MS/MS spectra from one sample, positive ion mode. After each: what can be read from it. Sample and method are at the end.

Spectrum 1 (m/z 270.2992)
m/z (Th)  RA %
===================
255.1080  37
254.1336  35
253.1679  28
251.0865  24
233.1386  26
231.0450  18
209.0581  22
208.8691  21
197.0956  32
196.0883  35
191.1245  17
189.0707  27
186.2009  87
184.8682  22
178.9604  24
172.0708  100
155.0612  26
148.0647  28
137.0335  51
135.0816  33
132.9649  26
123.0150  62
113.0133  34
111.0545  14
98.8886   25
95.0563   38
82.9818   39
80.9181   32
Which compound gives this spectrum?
No confident formula. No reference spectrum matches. It comes off at 586 s.

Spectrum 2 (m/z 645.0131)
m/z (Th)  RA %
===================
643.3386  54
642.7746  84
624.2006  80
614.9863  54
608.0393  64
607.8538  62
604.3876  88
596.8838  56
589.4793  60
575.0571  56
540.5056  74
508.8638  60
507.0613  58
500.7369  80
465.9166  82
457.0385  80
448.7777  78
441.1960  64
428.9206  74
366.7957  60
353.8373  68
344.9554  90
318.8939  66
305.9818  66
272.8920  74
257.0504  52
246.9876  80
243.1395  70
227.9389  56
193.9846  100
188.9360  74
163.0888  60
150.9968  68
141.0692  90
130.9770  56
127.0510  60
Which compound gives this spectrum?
Likely inorganic or metal-containing ion. It comes off at 367 s.

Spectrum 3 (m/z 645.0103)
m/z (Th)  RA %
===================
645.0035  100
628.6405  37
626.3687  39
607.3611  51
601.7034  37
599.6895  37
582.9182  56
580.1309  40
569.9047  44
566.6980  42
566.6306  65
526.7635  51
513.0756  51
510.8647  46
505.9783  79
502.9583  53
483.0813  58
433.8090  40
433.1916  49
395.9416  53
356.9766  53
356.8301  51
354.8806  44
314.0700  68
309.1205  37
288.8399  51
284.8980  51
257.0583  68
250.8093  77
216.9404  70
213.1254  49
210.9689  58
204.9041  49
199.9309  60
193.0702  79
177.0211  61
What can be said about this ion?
Likely inorganic or metal-containing ion. It comes off at 410 s.

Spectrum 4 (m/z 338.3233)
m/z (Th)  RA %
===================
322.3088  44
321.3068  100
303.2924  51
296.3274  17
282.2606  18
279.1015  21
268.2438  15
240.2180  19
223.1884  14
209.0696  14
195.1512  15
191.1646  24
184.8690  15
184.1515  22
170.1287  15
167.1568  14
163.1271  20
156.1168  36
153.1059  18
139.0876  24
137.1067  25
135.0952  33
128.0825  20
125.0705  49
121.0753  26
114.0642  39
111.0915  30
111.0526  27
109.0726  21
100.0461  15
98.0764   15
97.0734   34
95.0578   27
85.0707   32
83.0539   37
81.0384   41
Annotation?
No confident formula. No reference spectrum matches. It comes off at 542 s.

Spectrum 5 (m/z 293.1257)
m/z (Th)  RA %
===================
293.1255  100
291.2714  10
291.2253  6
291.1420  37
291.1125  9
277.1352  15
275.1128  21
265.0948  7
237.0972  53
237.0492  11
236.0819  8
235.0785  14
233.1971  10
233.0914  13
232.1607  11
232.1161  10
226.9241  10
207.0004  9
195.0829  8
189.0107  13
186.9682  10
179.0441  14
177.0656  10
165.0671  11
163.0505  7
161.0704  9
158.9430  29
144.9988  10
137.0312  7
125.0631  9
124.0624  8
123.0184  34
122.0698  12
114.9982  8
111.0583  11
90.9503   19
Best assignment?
Losses from the precursor: H2O to 275.1128. No confident formula. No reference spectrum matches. It comes off at 573 s.

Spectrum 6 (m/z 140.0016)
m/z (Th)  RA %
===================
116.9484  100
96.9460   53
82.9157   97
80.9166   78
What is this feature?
Likely inorganic or metal-containing ion. It comes off at 475 s.

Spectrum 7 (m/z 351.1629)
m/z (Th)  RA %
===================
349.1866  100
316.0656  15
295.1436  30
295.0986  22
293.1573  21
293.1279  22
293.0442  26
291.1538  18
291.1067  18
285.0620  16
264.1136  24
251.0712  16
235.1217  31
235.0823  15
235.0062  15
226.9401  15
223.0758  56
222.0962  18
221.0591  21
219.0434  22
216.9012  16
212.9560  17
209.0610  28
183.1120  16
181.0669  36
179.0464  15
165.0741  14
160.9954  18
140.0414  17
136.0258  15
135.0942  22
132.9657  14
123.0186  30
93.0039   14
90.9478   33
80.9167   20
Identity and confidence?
Losses from the precursor: C4H8 to 295.0986. No confident formula. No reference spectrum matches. It comes off at 582 s.

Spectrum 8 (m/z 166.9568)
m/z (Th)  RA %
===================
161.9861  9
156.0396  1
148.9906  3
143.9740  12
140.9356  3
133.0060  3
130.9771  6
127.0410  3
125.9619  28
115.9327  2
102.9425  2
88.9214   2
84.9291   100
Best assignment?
Likely inorganic or metal-containing ion. It comes off at 224 s.

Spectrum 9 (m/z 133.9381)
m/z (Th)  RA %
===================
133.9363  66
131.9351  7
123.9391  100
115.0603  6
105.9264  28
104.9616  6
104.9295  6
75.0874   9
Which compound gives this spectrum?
Likely inorganic or metal-containing ion. It comes off at 602 s.

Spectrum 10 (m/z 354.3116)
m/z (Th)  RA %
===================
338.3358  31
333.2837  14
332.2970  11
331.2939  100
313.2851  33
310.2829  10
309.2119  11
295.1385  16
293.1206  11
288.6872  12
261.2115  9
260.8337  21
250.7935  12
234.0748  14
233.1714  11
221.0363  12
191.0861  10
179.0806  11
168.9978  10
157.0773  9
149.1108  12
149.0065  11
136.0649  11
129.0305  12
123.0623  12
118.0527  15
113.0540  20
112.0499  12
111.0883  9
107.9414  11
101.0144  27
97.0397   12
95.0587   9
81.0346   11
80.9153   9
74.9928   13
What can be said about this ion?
No confident formula. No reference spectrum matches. It comes off at 418 s.

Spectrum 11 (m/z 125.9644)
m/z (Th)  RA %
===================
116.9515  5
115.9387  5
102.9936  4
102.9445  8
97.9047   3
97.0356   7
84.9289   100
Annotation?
Likely inorganic or metal-containing ion. It comes off at 349 s.

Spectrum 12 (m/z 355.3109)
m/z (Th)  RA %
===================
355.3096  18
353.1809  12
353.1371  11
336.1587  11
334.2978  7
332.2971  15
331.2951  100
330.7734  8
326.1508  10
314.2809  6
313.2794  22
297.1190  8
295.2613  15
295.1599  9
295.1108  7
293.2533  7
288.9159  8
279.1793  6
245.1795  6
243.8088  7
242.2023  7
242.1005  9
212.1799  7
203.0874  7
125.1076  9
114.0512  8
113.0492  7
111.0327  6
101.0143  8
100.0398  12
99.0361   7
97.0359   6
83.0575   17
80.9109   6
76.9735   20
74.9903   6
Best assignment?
No confident formula. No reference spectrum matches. It comes off at 431 s.

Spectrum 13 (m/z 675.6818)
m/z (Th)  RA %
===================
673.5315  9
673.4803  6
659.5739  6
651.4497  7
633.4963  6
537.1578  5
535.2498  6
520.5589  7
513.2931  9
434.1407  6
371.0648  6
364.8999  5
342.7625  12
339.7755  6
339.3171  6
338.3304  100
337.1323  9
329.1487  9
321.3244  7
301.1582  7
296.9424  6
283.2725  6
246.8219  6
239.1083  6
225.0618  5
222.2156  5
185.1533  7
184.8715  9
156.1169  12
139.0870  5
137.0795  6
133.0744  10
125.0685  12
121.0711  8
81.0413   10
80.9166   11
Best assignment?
Candidate ion formulas, none certain: C44H87N2O2+, score 0.15. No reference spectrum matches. It comes off at 496 s.

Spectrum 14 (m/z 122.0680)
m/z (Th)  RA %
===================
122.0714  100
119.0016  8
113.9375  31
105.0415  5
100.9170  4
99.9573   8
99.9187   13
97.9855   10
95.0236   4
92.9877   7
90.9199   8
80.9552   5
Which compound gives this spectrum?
Losses from the precursor: NH3 to 105.0415. No confident formula. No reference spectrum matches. It comes off at 213 s.

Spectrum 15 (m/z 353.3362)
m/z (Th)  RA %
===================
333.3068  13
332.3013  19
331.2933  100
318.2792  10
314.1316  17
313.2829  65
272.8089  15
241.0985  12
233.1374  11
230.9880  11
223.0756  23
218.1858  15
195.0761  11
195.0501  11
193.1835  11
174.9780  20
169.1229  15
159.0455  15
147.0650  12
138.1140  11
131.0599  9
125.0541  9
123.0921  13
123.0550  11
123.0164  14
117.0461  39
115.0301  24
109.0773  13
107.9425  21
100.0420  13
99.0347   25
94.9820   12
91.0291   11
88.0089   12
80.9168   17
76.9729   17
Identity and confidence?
No confident formula. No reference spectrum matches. It comes off at 452 s.

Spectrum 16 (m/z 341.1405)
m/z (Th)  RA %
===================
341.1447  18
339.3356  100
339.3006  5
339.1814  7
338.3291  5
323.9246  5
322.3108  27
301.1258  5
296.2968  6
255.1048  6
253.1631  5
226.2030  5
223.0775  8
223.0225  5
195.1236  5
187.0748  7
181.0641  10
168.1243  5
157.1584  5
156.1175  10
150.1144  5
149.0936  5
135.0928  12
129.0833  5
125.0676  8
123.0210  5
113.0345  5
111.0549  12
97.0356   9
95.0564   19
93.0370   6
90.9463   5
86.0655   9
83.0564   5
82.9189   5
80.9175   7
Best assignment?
No confident formula. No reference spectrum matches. It comes off at 518 s.

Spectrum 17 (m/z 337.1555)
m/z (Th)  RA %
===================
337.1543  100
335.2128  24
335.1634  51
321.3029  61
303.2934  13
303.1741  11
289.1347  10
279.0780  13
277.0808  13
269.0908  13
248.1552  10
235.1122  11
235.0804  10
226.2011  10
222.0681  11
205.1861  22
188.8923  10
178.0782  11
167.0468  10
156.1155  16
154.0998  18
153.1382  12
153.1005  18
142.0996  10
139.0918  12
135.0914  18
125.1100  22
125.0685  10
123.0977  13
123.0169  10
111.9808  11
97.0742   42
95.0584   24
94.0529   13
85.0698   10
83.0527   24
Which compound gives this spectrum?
Losses from the precursor: C5H8 to 269.0908. No confident formula. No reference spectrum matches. It comes off at 581 s.

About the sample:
Instrument: maXis
This injection: run type: blank
Data set: 20200205 FecalKit LCMS Evaluation
MassIVE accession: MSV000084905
